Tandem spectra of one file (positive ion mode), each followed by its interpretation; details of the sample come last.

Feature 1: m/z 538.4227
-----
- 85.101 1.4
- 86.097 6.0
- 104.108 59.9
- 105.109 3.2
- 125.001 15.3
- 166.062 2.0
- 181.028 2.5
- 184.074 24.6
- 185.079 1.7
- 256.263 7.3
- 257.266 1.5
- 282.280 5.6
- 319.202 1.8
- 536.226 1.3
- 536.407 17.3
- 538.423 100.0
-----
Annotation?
Peaks explained: 184.074 C5H15NO4P+, 125.001 C2H6O4P+, 104.108 C5H14NO+. Tentatively the lipid LPC O-20:0 (C28H60NO6P, [M+H]+). Retention 616 s.

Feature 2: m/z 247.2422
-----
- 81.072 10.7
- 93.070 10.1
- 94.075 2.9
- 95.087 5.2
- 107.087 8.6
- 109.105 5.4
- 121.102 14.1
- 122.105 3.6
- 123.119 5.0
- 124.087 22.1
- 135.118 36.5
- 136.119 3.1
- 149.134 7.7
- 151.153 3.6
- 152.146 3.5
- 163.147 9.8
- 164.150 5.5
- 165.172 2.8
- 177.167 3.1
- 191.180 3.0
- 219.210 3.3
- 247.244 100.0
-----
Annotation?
Composition C18H31+; not identified further. This scan alone may not settle the call. Retention 617 s.

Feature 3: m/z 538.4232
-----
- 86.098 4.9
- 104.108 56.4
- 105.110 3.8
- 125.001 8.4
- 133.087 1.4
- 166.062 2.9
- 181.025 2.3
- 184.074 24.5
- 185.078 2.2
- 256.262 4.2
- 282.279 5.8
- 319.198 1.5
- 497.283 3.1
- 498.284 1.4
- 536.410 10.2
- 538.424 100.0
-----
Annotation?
Tentatively the lipid LPC O-20:0 (C28H60NO6P, [M+H]+). Retention 617 s.

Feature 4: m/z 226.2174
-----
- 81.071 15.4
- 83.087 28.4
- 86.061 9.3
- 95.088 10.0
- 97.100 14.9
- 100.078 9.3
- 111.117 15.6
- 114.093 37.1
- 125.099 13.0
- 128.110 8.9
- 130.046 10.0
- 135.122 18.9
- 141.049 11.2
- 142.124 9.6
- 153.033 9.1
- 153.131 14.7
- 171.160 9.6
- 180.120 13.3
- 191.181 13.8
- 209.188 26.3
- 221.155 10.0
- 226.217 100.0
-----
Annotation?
Losses from the precursor: H2O + NH3 to 191.181. Composition C14H28NO+; not identified further. This scan alone may not settle the call. Retention 617 s.

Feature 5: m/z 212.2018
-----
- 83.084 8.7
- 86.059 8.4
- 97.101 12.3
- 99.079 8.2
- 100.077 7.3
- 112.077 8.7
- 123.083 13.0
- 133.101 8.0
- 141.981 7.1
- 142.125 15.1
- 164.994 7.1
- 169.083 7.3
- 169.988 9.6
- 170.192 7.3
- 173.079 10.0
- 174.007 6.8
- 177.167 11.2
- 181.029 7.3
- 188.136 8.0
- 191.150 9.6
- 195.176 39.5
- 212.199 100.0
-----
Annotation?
Losses from the precursor: NH3 to 195.176, H2O + NH3 to 177.167, C2H2O to 170.192. By mass alone: 112.077 C6H10NO+. Formula: undetermined. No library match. Retention 617 s.

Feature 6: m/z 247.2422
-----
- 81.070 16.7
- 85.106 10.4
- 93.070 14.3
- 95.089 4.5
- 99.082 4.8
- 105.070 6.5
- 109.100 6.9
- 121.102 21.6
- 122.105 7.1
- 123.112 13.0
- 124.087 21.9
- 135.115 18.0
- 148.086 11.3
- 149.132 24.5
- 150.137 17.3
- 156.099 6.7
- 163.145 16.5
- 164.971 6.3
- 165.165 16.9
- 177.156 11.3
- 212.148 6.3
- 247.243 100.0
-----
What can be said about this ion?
Assigned ions: 165.165 C12H21+, 121.102 C9H13+. Best ion formula, uncertain: C18H31+. Retention 618 s.

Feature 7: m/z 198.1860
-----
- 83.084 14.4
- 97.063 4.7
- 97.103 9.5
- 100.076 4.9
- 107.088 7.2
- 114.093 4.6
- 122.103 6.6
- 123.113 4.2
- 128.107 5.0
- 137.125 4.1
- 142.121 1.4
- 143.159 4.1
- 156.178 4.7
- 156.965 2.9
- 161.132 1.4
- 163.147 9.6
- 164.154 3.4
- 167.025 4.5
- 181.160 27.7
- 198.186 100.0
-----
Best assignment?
Losses from the precursor: NH3 to 181.160. Best ion formula, uncertain: C12H24NO+. Retention 622 s.

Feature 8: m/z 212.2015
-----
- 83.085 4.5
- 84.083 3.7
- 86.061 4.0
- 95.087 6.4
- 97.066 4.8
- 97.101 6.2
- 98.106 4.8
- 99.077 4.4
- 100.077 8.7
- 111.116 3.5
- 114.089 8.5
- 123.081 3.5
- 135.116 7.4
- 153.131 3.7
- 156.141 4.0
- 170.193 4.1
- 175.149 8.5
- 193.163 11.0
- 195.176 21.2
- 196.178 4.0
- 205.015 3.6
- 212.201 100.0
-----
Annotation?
Losses from the precursor: NH3 to 195.176, C2H2O to 170.193, C4H8 to 156.141. Best ion formula, uncertain: C13H26NO+. Retention 623 s.

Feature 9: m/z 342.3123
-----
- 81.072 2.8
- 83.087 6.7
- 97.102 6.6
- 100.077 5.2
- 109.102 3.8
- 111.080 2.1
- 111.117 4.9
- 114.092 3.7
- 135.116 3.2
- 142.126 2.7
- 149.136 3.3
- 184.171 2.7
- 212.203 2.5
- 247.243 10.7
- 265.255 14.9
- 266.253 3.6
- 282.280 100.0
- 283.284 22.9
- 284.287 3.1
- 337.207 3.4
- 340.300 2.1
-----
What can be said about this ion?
By mass alone: 97.102 C7H13+. Tentative formulas, best first: C19H40N3O2+, score 0.09. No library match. Retention 624 s.

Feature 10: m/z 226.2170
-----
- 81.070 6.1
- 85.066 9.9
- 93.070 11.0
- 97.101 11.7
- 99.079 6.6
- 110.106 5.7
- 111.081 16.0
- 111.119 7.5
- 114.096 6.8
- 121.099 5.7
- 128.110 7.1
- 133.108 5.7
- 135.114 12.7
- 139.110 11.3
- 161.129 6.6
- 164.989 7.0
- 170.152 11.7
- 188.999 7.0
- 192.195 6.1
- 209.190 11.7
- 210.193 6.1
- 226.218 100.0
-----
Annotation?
Best ion formula, uncertain: C14H28NO+. Retention 624 s.

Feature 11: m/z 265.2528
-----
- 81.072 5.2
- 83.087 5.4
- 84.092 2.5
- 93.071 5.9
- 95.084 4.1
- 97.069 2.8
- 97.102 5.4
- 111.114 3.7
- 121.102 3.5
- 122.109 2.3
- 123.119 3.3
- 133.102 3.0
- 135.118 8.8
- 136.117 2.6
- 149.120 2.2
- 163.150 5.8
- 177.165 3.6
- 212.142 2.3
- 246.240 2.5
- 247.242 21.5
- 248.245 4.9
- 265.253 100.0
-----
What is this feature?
Fragments: 163.150 C12H19+, 135.118 C10H15+, 93.071 C7H9+. Composition C18H33O+; not identified further. May be an in-source fragment. Retention 626 s.

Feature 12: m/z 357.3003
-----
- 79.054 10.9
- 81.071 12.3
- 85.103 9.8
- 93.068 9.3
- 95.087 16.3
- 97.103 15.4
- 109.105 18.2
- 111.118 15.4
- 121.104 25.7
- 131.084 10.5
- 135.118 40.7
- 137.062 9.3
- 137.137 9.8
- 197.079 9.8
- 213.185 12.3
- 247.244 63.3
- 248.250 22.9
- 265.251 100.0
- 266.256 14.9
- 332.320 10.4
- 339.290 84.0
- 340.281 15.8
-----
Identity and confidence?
Composition C21H41O4+; not identified further. This scan alone may not settle the call. Retention 626 s.

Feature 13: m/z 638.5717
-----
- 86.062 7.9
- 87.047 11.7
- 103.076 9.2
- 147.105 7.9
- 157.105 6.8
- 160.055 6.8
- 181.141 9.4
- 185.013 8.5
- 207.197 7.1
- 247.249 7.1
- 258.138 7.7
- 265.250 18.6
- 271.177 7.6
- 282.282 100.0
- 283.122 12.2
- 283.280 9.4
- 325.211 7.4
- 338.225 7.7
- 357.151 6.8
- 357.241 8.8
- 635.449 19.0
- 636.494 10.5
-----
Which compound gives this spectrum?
Assigned ions: 282.282 C18H36NO+, 103.076 C5H11O2+. Best ion formula, uncertain: C39H76NO5+. Retention 626 s.

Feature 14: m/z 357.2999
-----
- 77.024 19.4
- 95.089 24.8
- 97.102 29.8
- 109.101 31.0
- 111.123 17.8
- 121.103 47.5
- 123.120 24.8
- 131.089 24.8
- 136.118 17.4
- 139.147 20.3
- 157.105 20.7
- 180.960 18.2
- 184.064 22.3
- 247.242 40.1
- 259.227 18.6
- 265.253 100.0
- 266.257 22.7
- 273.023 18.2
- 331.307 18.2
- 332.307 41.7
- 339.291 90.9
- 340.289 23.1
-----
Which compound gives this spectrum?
Losses from the precursor: H2O to 339.291. Composition C21H41O4+; not identified further. Retention 627 s.

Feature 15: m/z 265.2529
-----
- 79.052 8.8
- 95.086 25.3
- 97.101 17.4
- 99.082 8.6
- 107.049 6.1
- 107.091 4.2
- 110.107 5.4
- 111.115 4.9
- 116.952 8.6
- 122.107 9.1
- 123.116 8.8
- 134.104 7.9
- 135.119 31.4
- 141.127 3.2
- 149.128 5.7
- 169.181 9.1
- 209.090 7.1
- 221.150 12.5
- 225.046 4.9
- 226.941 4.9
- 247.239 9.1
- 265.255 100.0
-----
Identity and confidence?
Fragments: 97.101 C7H13+, 95.086 C7H11+. Composition C18H33O+; not identified further. May be an in-source fragment. Retention 628 s.

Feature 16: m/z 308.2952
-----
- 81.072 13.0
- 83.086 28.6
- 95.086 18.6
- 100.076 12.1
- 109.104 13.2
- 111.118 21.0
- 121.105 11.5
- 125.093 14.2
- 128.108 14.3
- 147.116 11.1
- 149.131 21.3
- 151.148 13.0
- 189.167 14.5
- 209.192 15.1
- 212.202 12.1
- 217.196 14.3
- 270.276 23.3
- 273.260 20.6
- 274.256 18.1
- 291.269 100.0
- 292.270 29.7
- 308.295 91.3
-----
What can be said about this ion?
Losses from the precursor: NH3 to 291.269, H2O + NH3 to 273.260. Tentatively the lipid FA 20:2 amide (C20H37NO, [M+H]+). Retention 629 s.

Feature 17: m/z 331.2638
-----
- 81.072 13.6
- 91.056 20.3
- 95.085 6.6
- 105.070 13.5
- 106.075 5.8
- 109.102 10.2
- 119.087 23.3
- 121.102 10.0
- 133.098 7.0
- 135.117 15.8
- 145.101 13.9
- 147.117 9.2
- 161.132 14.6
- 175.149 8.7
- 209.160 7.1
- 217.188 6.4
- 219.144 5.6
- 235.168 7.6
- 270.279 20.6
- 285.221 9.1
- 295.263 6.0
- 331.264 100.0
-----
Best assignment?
By mass alone: 147.117 C11H15+, 135.117 C10H15+, 121.102 C9H13+, 119.087 C9H11+, 109.102 C8H13+. Formula: undetermined. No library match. Retention 630 s.

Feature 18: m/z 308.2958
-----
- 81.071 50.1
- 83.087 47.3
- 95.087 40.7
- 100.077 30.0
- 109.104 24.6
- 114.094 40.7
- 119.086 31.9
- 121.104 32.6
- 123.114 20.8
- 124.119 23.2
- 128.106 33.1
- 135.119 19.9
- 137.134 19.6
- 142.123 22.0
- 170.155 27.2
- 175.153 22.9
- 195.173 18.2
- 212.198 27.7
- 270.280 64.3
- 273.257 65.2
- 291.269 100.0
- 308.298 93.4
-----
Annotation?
Fragment formulas: 291.269 C20H35O+, 270.280 C17H36NO+, 81.071 C6H9+. Tentatively the lipid FA 20:2 amide (C20H37NO, [M+H]+). Retention 630 s.

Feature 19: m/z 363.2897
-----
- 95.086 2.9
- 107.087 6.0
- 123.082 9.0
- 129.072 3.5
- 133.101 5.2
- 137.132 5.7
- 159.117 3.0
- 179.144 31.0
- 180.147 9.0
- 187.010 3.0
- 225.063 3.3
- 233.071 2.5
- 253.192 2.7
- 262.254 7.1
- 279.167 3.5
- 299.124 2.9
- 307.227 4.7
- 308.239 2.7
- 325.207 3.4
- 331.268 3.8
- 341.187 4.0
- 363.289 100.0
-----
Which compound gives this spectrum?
By mass alone: 159.117 C12H15+, 95.086 C7H11+. Formula: undetermined. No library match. Retention 633 s.

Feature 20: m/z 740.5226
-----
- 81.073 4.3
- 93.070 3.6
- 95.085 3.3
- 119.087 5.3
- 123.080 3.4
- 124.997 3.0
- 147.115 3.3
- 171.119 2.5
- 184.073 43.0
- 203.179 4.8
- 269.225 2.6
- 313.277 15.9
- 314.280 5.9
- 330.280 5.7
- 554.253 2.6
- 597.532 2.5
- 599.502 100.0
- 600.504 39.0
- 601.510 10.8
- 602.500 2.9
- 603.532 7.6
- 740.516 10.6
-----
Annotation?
Composition C41H75NO8P+; not identified further. This scan alone may not settle the call. Retention 634 s.

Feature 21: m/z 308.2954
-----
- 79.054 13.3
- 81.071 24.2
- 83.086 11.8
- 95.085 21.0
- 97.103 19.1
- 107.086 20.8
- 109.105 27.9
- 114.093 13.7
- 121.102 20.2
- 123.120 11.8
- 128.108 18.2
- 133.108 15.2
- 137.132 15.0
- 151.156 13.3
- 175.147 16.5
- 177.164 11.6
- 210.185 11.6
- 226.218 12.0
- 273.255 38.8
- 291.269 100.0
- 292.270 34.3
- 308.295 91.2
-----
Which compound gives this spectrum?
Likely the lipid FA 20:2 amide (C20H37NO, [M+H]+). Retention 636 s.

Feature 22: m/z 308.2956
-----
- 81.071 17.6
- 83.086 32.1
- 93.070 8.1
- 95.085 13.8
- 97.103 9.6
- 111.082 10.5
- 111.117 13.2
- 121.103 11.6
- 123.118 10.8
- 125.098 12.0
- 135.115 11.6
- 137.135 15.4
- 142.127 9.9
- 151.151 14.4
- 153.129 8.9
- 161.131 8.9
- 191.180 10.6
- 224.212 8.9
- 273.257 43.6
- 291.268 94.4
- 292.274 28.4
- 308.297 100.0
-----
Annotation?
Fragment formulas: 95.085 C7H11+, 83.086 C6H11+, 81.071 C6H9+. Best ion formula, uncertain: C20H38NO+. Retention 636 s.

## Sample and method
Source: Mus musculus
Instrument: maXis 4G
Run details: material: peripheral blood plasma; extract: methanol; dose: undiluted; setting: germ-free
Study: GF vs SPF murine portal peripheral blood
